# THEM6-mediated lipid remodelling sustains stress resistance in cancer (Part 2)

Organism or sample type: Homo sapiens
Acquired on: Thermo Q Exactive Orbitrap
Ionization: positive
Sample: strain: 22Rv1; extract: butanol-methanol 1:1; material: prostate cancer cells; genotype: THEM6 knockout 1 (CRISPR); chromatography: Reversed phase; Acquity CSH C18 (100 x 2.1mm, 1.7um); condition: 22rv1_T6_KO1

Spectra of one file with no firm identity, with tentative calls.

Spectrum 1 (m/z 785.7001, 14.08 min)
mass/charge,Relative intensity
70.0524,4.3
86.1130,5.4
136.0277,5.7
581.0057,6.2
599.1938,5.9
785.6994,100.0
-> Ion formula probably C49H94NaO5+. This ion alone may not settle the call.

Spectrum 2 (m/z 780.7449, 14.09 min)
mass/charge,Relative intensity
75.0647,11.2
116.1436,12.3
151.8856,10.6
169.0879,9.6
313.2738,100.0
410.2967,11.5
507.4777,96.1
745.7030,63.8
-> Ion formula probably C49H98NO5+.
Peaks:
507.4777: C33H63O3+
313.2738: C19H37O3+

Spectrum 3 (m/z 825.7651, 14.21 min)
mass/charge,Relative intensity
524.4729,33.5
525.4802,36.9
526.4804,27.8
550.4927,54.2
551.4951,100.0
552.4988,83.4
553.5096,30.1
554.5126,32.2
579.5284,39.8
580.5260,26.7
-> No annotation.

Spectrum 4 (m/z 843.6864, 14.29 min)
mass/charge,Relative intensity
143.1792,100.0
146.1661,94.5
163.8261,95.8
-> Ion formula probably C51H96KO6+. This ion alone may not settle the call.

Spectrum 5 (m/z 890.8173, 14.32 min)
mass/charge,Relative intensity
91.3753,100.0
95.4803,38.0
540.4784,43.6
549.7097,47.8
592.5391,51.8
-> Ion formula probably C56H108NO6+.

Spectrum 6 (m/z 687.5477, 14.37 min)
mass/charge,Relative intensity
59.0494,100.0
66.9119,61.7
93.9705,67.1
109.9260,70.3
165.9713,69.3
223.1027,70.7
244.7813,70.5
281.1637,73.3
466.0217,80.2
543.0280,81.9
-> The ion is C45H76KO2+. This ion alone may not settle the call. Much of the strong signal is not assigned to this ion.

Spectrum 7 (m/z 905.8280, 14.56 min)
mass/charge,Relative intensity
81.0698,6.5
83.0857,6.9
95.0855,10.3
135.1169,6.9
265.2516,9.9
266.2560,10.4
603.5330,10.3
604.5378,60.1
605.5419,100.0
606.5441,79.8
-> The ion is C56H109N2O6+. This ion alone may not settle the call.
Peaks:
606.5441: C38H72NO4+
265.2516: C18H33O+
135.1169: C10H15+
95.0855: C7H11+
83.0857: C6H11+
81.0698: C6H9+

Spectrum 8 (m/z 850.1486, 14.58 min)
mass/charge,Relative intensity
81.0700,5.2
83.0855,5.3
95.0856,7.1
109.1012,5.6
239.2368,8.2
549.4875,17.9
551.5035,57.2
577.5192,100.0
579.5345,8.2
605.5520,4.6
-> By mass alone: 109.1012 C8H13+, 95.0856 C7H11+, 83.0855 C6H11+, 81.0700 C6H9+.

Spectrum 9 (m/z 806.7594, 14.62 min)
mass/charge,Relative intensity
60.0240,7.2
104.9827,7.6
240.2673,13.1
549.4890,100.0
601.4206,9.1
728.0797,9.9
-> Likely formula C51H96O5 ([M+NH4]+, ion C51H100NO5+).
Peaks:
549.4890: C35H65O4+
104.9827: C2HO5+

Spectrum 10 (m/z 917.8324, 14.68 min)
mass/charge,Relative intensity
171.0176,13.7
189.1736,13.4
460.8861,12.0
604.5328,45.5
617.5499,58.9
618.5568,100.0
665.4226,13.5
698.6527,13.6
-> The ion is C58H110NO6+. What was isolated is the M+1 isotope of that ion.

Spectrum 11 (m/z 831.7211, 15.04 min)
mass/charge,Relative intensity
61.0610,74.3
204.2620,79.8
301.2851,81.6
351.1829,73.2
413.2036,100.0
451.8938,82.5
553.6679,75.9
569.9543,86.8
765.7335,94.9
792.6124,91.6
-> Ion formula probably C51H100KO5+. This ion alone may not settle the call. Much of the strong signal is not assigned to this ion.

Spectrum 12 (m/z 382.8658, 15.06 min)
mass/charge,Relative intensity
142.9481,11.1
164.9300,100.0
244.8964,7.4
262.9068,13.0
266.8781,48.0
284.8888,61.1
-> Likely inorganic or metal-containing ion.

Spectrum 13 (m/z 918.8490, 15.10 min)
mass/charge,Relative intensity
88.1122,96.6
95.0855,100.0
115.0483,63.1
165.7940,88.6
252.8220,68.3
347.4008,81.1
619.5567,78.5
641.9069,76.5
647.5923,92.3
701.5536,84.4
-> The ion is C58H112NO6+.

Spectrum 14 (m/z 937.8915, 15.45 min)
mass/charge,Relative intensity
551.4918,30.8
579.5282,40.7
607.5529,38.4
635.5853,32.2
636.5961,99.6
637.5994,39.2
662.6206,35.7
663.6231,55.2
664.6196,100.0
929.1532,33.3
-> Ion formula probably C58H117N2O6+. This ion alone may not settle the call.

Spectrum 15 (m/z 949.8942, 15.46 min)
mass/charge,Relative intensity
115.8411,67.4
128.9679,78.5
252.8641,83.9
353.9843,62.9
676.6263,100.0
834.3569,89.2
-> Ion formula probably C59H117N2O6+. This ion alone may not settle the call. Much of the strong signal is not assigned to this ion.

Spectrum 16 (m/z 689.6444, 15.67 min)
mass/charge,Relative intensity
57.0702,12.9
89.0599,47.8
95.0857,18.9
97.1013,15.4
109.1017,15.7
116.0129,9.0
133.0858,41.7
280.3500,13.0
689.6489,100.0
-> By mass alone: 133.0858 C6H13O3+, 109.1017 C8H13+, 97.1013 C7H13+, 95.0857 C7H11+, 89.0599 C4H9O2+, 57.0702 C4H9+. Often a marker: 133.0858 (polyethylene glycol unit), 89.0599 (polyethylene glycol unit); isomers are possible.

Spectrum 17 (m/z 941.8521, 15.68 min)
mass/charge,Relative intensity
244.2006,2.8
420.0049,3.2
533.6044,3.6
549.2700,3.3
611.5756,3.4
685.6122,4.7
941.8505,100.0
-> Ion formula probably C61H113O6+.
Peaks:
941.8505: C61H113O6+ precursor
685.6122: C45H81O4+
611.5756: C42H75O2+
533.6044: C38H77+

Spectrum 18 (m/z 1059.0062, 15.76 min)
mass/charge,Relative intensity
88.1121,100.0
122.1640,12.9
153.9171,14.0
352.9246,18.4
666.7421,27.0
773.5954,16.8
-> Ion formula probably C68H132NO6+.

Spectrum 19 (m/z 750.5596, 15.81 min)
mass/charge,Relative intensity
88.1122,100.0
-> By mass alone: 88.1122 C5H14N+. Candidate ion formulas, none certain: C47H77NO4P+ (74% of fragment height).

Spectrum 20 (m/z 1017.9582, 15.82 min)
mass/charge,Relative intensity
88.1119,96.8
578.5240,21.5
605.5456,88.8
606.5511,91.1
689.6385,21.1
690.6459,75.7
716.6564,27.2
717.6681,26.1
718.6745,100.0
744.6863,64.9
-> Ion formula probably C64H125N2O6+. This ion alone may not settle the call.

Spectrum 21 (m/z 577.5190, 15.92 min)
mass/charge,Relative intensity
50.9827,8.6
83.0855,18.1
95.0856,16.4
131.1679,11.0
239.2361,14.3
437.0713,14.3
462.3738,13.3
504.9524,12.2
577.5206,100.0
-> Ion formula probably C37H69O4+.

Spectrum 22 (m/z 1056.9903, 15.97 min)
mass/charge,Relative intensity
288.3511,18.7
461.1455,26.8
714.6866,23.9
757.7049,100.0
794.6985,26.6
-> Ion formula probably C68H130NO6+.
Peaks:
757.7049: C50H93O4+
714.6866: C48H90O3+•

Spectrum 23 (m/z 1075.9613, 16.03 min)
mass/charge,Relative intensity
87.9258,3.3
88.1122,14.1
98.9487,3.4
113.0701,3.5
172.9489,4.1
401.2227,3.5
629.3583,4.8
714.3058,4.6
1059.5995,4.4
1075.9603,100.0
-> Ion formula probably C69H128NaO6+.

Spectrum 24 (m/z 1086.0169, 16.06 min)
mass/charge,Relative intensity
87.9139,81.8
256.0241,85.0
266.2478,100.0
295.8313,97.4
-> The ion is C69H133N2O6+. This ion alone may not settle the call.

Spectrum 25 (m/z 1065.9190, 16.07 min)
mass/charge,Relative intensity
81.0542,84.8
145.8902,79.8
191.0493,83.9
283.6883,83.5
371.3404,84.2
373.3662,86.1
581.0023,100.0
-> The ion is C67H126KO6+. This ion alone may not settle the call.

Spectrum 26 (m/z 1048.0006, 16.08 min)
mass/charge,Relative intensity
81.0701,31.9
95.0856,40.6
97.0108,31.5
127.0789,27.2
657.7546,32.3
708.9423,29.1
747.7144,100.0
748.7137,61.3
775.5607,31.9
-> Ion formula probably C66H131N2O6+.

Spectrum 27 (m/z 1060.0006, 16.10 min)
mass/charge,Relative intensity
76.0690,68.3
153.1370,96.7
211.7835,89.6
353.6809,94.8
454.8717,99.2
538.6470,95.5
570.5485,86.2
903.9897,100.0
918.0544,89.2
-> The ion is C67H131N2O6+. This ion alone may not settle the call. Much of the strong signal is not assigned to this ion.

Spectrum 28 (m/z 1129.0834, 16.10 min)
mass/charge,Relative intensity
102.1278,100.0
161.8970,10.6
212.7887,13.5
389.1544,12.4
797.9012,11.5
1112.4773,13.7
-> Ion formula probably C73H142NO6+.

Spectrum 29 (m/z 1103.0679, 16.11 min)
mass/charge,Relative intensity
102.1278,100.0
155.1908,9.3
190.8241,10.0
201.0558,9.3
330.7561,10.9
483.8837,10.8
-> Ion formula probably C71H140NO6+.

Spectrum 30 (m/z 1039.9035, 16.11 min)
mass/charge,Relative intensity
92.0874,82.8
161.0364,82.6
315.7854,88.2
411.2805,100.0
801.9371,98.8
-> The ion is C65H124KO6+. This ion alone may not settle the call. Much of the strong signal is not assigned to this ion.

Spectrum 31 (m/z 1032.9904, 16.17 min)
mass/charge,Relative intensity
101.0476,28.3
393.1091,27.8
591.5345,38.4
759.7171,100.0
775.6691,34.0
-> Ion formula probably C66H130NO6+.

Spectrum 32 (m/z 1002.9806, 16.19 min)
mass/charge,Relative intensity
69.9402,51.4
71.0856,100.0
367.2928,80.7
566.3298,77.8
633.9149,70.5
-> Ion formula probably C65H128NO5+.

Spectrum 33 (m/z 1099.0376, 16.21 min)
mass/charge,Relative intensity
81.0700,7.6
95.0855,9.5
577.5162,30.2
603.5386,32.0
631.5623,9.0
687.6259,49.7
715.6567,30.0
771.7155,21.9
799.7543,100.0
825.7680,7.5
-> Likely formula C71H132O6 ([M+NH4]+, ion C71H136NO6+).
Peaks:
825.7680: C55H101O4+
799.7543: C53H99O4+
687.6259: C45H83O4+
95.0855: C7H11+
81.0700: C6H9+

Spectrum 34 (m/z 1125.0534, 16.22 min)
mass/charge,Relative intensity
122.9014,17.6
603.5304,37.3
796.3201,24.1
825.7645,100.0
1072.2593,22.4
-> Ion formula probably C73H138NO6+. Much of the strong signal is not assigned to this ion.
